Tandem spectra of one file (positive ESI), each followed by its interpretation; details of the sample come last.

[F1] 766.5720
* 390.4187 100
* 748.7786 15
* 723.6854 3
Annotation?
Probably PC 36:3, C44H82NO8P, as [M+H-H2O]+. Estimated probability 0.80. It comes off at 3542 s.

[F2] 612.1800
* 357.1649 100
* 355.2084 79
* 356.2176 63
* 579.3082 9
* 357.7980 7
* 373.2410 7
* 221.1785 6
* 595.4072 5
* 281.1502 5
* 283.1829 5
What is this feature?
Likely siloxane background ion. This scan alone may not settle the call. Estimated probability 0.93. It comes off at 3553 s.

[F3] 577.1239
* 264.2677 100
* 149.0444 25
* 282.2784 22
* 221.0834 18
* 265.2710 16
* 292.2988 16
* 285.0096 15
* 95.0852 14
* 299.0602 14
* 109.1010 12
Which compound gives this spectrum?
Fragments with one fitting formula: 109.1010 C8H13+, 95.0852 C7H11+. Formula: undetermined. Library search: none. It comes off at 3562 s.

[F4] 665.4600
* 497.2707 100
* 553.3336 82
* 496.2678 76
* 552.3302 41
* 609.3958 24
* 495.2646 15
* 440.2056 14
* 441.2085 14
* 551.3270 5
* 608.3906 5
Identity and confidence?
Precursor loses C4H8 to 609.3958. Formula candidates: C38H65O9+ 0.27. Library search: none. It comes off at 3565 s.

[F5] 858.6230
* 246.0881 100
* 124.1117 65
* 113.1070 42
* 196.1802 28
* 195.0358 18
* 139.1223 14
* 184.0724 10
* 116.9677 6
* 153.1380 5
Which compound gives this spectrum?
Fragments with one fitting formula: 153.1380 C9H17N2+, 139.1223 C8H15N2+, 124.1117 C8H14N+, 113.1070 C6H13N2+. Formula: undetermined. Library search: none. It comes off at 3565 s.

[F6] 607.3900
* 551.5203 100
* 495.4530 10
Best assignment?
Tentative composition C38H56O4P+. This scan alone may not settle the call. Some main peaks are unassigned, so the spectrum may be mixed. It comes off at 3567 s.

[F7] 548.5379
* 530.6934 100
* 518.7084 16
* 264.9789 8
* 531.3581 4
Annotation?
Composition C36H70NO2+; not identified further. This scan alone may not settle the call. Some main peaks are unassigned, so the spectrum may be mixed. It comes off at 3574 s.

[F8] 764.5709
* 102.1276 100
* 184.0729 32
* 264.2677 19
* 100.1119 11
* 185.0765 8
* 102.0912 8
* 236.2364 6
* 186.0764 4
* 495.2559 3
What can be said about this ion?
Fragments with one fitting formula: 102.1276 C6H16N+, 100.1119 C6H14N+. Formula: undetermined. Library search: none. It comes off at 3576 s.

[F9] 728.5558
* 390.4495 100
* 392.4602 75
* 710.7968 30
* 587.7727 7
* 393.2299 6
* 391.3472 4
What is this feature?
Composition C41H79NO7P+; not identified further. This scan alone may not settle the call. Some main peaks are unassigned, so the spectrum may be mixed. It comes off at 3589 s.

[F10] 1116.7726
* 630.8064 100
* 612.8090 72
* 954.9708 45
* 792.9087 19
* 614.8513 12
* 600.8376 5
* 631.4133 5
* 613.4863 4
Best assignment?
Tentative composition C60H110NO17+. This scan alone may not settle the call. Some main peaks are unassigned, so the spectrum may be mixed. It comes off at 3592 s.

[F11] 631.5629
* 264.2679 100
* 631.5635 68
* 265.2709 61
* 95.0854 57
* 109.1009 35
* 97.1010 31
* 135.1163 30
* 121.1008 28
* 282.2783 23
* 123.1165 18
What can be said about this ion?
Tentative composition C41H75O4+. This scan alone may not settle the call. Estimated probability 0.69. It comes off at 3595 s.
Peaks: m/z 95.0854 C7H11+; m/z 97.1010 C7H13+; m/z 109.1009 C8H13+; m/z 121.1008 C9H13+; m/z 123.1165 C9H15+; m/z 135.1163 C10H15+; m/z 631.5635 C41H75O4+ (precursor)

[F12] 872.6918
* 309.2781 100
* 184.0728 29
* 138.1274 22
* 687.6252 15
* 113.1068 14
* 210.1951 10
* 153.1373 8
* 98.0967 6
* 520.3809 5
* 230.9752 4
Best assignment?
Fragments with one fitting formula: 138.1274 C9H16N+, 113.1068 C6H13N2+, 98.0967 C6H12N+. Formula: undetermined. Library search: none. It comes off at 3597 s.

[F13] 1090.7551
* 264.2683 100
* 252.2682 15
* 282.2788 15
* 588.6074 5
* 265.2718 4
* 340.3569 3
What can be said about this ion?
[M+H-H2O]+ of C58H109NO18; a weak lead is CCCCCCCCCCCCCC=CC(O)C(COC1OC(COC2OC(CO)C(OC3OC(CO)C(O)C(O)C3O)C(O)C2O)C(O)C(O)C1O)NC(=O)CCCCCCCCCCCCCCCCCCCCC or something close to it. Estimated probability 0.53. It comes off at 3601 s.
Peaks: m/z 252.2682 C17H34N+; m/z 264.2683 C18H34N+; m/z 282.2788 C18H36NO+
Possible structures for C58H109NO18 [M+H-H2O]+ (probability): 5% CCCCCCCCCCCCCC=CC(O)C(COC1OC(CO)C(OC2OC(CO)C(OC3OC(CO)C(O)C(O)C3O)C(O)C2O)C(O)C1O)NC(=O)CCCCCCCCCCCCCCCCCCCCC; 5% CCCCCCCCCCCCCC=CC(O)C(COC1OC(COC2OC(CO)C(OC3OC(CO)C(O)C(O)C3O)C(O)C2O)C(O)C(O)C1O)NC(=O)CCCCCCCCCCCCCCCCCCCCC; 90% something else

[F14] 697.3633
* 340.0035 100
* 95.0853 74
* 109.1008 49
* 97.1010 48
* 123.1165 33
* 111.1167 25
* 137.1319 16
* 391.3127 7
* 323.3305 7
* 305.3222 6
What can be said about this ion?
Fragments with one fitting formula: 137.1319 C10H17+, 123.1165 C9H15+, 111.1167 C8H15+, 109.1008 C8H13+, 97.1010 C7H13+, 95.0853 C7H11+. Formula: undetermined. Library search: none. It comes off at 3603 s.

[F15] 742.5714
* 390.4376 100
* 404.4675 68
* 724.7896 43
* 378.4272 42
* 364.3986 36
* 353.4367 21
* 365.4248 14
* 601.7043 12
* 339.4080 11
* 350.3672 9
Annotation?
Tentative composition C42H81NO7P+. Some main peaks are unassigned, so the spectrum may be mixed. It comes off at 3618 s.

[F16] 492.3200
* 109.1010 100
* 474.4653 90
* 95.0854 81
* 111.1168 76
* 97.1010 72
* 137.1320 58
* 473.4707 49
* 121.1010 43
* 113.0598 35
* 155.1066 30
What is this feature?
Fragments with one fitting formula: 155.1066 C9H15O2+, 137.1320 C10H17+, 121.1010 C9H13+, 113.0598 C6H9O2+, 111.1168 C8H15+, 109.1010 C8H13+, 97.1010 C7H13+, 95.0854 C7H11+. Formula: undetermined. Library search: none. It comes off at 3620 s.

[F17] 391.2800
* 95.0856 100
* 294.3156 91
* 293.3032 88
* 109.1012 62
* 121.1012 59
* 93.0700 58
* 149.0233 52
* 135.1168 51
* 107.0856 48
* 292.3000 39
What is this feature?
Tentative composition C24H39O4+. Estimated probability 0.57. It comes off at 3621 s.
Peaks: m/z 93.0700 C7H9+; m/z 95.0856 C7H11+; m/z 107.0856 C8H11+; m/z 109.1012 C8H13+; m/z 121.1012 C9H13+; m/z 135.1168 C10H15+; m/z 149.0233 C8H5O3+

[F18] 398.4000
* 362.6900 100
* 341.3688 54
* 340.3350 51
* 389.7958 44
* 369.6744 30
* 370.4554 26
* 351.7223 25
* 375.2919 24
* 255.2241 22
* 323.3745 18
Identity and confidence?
Composition C25H52NO2+; not identified further. This scan alone may not settle the call. Some main peaks are unassigned, so the spectrum may be mixed. It comes off at 3623 s.

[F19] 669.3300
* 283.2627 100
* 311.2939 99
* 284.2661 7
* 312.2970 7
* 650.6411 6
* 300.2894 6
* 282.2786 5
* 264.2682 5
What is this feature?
Tentative composition C34H55O9P2+. The call may need more than this one scan. Estimated probability 0.60. It comes off at 3623 s.
Peaks: m/z 283.2627 C18H35O2+; m/z 311.2939 C20H39O2+
Possible structures for C34H54O9P2 [M+H]+ (probability): 10% COP(=O)(OCC1(CO)COP(=O)(Oc2ccc(C(C)(C)C)cc2C(C)(C)C)OC1)Oc1ccc(C(C)(C)C)cc1C(C)(C)C (in silico); 90% something else

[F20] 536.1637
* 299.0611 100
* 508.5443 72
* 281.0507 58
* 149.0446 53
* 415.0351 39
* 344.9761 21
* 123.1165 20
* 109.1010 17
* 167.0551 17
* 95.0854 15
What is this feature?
Fragments with one fitting formula: 123.1165 C9H15+, 109.1010 C8H13+, 95.0854 C7H11+. Formula: undetermined. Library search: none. It comes off at 3625 s.

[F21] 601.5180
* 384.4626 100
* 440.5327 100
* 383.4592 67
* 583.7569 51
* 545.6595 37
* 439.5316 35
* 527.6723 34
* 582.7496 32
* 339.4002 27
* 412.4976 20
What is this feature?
Tentative composition C39H69O4+. This scan alone may not settle the call. Some main peaks are unassigned, so the spectrum may be mixed. It comes off at 3632 s.

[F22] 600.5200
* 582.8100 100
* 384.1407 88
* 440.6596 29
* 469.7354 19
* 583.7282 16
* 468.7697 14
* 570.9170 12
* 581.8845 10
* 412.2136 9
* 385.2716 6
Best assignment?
Composition C35H70NO6+; not identified further. This scan alone may not settle the call. Some main peaks are unassigned, so the spectrum may be mixed. It comes off at 3634 s.

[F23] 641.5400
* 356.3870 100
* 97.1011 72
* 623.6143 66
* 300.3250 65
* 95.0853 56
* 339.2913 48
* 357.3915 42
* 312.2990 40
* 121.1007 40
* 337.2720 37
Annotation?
Likely inorganic or metal-containing ion. This scan alone may not settle the call. Estimated probability 0.78. It comes off at 3635 s.

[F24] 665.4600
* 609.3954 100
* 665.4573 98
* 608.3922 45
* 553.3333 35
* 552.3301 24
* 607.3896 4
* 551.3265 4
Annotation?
Precursor loses C4H8 to 609.3954. Formula candidates: C38H65O9+ 0.25. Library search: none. It comes off at 3646 s.

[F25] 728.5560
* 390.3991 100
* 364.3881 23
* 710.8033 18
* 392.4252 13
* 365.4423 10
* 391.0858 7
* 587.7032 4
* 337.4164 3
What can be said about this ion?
Composition C41H79NO7P+; not identified further. This scan alone may not settle the call. Some main peaks are unassigned, so the spectrum may be mixed. It comes off at 3651 s.

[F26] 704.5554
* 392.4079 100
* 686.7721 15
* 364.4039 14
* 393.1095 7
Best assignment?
Composition C39H79NO7P+; not identified further. This scan alone may not settle the call. It comes off at 3652 s.

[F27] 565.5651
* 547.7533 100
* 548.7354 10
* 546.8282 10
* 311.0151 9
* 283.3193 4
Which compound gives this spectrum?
Composition C36H73N2O2+; not identified further. This scan alone may not settle the call. Some main peaks are unassigned, so the spectrum may be mixed. It comes off at 3658 s.

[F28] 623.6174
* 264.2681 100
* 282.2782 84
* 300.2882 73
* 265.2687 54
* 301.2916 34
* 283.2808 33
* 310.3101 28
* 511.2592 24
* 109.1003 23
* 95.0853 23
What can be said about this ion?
Fragments with one fitting formula: 109.1003 C8H13+, 95.0853 C7H11+. Formula: undetermined. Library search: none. It comes off at 3659 s.

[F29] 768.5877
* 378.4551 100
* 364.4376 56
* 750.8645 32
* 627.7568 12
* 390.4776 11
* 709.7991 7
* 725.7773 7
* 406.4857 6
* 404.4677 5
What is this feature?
Tentative composition C44H83NO7P+. This scan alone may not settle the call. Some main peaks are unassigned, so the spectrum may be mixed. It comes off at 3666 s.

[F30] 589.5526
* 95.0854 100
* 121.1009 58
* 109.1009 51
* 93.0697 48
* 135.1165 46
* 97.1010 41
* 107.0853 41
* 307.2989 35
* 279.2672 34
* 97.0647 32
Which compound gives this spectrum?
C39H73O3+; most likely C39H72O3 as [M+H]+. No structure assigned. Estimated probability 0.87. It comes off at 3668 s.
Peaks: m/z 93.0697 C7H9+; m/z 95.0854 C7H11+; m/z 97.0647 C6H9O+; m/z 97.1010 C7H13+; m/z 107.0853 C8H11+; m/z 109.1009 C8H13+; m/z 121.1009 C9H13+; m/z 135.1165 C10H15+; m/z 279.2672 C19H35O+; m/z 307.2989 C21H39O+

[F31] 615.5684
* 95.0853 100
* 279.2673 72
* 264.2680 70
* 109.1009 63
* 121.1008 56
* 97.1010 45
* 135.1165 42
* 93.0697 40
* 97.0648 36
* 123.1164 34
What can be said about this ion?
Fragments with one fitting formula: 135.1165 C10H15+, 123.1164 C9H15+, 121.1008 C9H13+, 109.1009 C8H13+, 97.1010 C7H13+, 95.0853 C7H11+, 93.0697 C7H9+. Formula candidates: C36H75N2O5+ 0.09. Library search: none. It comes off at 3690 s.

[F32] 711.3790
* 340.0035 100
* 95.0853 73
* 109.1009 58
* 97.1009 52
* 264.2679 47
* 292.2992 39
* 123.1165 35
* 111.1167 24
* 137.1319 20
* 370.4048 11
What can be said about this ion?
Fragments with one fitting formula: 137.1319 C10H17+, 123.1165 C9H15+, 111.1167 C8H15+, 109.1009 C8H13+, 97.1009 C7H13+, 95.0853 C7H11+. Formula: undetermined. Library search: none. It comes off at 3691 s.

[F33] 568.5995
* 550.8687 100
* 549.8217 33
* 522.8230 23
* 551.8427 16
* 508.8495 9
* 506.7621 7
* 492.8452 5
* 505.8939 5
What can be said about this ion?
Tentative composition C37H78NO2+. This scan alone may not settle the call. It comes off at 3692 s.

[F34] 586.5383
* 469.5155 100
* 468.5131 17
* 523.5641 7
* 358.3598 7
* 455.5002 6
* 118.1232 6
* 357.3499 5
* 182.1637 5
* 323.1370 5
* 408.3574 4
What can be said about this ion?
Tentative composition C35H72NO5+. This scan alone may not settle the call. It comes off at 3695 s.

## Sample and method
Source: Homo sapiens
Mass spectrometer: LTQ Orbitrap Velos
Preparation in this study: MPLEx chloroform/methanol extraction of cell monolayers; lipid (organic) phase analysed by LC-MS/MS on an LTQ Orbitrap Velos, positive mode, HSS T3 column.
Study design: Lipidomics of primary human airway epithelial cells infected with icMERS-CoV or mock-infected, sampled over a 0-48 h time course. The study asks how the host lipid profile changes during coronavirus infection.
Time: 36 h
Treatment: icMERS-CoV infection
Method: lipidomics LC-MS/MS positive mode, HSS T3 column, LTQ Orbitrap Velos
Material: primary human airway epithelial cells
Study: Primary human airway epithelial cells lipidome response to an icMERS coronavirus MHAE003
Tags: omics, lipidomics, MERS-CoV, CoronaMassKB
